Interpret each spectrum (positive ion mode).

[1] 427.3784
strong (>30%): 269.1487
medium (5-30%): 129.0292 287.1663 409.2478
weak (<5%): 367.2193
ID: The ion is C26H51O4+. A better scan would help confirm this. Much of the strong signal is not assigned to this ion. Elutes at 35.8 min.

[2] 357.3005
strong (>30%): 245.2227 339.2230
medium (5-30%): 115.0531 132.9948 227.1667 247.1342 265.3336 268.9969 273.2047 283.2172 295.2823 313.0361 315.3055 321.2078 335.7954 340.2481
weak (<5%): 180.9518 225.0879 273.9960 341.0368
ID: Ion formula probably C21H41O4+. A better scan would help confirm this. Much of the strong signal is not assigned to this ion. Elutes at 36.2 min.

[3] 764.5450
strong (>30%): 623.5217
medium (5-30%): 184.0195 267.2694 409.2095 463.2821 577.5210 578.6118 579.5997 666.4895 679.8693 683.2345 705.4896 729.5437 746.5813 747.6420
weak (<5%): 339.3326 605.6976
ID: Ion formula probably C40H79NO10P+. Elutes at 36.2 min.

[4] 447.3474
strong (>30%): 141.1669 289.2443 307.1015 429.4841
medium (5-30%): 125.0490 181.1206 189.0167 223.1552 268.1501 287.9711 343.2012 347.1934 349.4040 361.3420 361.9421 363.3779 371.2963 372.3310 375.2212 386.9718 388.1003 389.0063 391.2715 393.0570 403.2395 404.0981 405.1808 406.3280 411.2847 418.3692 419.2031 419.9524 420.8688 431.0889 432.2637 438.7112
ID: The ion is C28H47O4+. A better scan would help confirm this. Elutes at 36.3 min.

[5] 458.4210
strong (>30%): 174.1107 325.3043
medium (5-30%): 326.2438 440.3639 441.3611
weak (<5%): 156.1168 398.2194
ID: The ion is C27H56NO4+. A better scan would help confirm this. Elutes at 36.3 min.

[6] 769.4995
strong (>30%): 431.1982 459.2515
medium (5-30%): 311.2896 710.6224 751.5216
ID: Ion C40H75NaO10P+, likely [M+Na]+ of C40H75O10P; structure open. Class: Glycerophospholipids. A better scan would help confirm this. Estimated probability 0.81. Elutes at 36.4 min.
Annotated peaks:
  459.2515 C23H40O7P+

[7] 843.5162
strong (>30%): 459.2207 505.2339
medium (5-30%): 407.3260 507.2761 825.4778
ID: Ion formula probably C46H77NaO10P+. Elutes at 36.4 min.

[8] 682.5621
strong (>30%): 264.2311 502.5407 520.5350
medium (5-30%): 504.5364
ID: Reads as inorganic or metal-containing ion. Estimated probability 0.80. Elutes at 36.5 min.

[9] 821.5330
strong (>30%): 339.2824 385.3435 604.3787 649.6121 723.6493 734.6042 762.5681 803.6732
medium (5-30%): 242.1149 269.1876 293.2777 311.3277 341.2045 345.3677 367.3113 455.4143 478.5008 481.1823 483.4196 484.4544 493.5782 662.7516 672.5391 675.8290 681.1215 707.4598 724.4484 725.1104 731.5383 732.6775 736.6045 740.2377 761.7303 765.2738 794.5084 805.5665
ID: Ion formula probably C46H78O10P+. Elutes at 36.5 min.

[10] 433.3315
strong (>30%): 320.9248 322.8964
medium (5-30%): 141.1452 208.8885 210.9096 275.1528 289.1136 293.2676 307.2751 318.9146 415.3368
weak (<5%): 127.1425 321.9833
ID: Ion formula probably C27H45O4+. This ion alone may not settle the call. Much of the strong signal is not assigned to this ion. Elutes at 36.6 min.

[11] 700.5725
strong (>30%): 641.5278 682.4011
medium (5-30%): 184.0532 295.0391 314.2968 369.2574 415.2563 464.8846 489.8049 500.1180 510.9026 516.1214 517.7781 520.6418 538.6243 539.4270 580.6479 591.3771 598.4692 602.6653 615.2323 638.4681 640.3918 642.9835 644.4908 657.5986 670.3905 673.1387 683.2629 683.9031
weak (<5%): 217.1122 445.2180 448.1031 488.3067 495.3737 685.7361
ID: The ion is C40H78NO8+. A better scan would help confirm this. Much of the strong signal is not assigned to this ion. Elutes at 36.6 min.

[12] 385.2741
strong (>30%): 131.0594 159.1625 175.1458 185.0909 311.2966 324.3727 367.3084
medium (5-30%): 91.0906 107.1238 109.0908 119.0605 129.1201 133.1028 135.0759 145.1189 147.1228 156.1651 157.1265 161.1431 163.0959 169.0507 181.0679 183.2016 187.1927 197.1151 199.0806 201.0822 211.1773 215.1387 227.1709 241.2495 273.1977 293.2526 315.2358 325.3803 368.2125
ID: The ion is C25H37O3+. A better scan would help confirm this. Much of the strong signal is not assigned to this ion. Elutes at 36.6 min.

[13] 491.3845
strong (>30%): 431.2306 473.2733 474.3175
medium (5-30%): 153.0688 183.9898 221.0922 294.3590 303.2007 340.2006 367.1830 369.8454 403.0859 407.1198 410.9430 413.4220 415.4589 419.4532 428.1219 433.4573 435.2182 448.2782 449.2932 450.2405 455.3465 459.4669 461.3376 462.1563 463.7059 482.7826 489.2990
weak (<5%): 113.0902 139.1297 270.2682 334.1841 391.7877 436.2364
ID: Ion formula probably C29H51N2O4+. A better scan would help confirm this. Much of the strong signal is not assigned to this ion. Elutes at 36.6 min.

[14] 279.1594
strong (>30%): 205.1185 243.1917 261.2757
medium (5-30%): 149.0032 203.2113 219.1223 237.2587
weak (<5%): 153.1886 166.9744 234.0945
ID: The ion is C16H23O4+. A better scan would help confirm this. Much of the strong signal is not assigned to this ion. Elutes at 36.7 min.

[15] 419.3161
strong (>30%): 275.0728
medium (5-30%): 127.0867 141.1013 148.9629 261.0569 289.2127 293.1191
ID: The ion is C26H43O4+. A better scan would help confirm this. Much of the strong signal is not assigned to this ion. Elutes at 36.8 min.

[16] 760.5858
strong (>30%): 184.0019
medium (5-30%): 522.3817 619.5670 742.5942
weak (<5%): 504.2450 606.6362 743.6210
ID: The ion is C42H83NO8P+. A better scan would help confirm this. Elutes at 36.8 min.

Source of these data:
Organism: Homo sapiens
Instrument: LTQ Orbitrap Velos
Preparation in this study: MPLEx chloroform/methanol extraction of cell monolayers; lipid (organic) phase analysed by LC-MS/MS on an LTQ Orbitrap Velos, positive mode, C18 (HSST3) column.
This injection: time: 12 h; extract: MPLEx chloroform/methanol, organic phase (lipids); strain: Calu-3; material: cultured lung cells, lipid extract; treatment: mock infection; method: lipidomics LC-MS/MS, positive mode, C18 column, LTQ Orbitrap Velos
Study: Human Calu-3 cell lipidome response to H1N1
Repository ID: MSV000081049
